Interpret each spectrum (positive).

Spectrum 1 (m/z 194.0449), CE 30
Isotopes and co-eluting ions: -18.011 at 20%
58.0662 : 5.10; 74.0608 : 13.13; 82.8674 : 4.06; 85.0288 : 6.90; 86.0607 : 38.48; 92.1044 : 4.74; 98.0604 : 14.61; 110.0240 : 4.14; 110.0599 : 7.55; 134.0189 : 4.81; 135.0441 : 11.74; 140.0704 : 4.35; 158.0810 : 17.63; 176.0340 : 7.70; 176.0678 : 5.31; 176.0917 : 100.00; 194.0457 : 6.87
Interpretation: By mass alone: 86.0607 C4H8NO+, 85.0288 C4H5O2+, 74.0608 C3H8NO+. Observed at 0.2 min.

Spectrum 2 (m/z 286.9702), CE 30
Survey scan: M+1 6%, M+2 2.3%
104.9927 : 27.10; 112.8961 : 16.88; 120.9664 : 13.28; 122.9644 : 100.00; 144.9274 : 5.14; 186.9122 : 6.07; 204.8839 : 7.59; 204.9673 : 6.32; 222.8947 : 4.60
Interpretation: Reads as inorganic or metal-containing ion. Observed at 0.3 min.

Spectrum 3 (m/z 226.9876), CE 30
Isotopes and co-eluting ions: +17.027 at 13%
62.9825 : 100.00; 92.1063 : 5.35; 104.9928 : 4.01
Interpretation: Reads as inorganic or metal-containing ion. Observed at 0.3 min.

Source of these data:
Source: Homo sapiens
Mass spectrometer: Thermo Q Exactive Orbitrap
Extract: MeOH:MeCN:H2O (5:3:2)
Method: lipidomics, positive mode
Material: cultured CD34+-derived reticulocytes
Dataset: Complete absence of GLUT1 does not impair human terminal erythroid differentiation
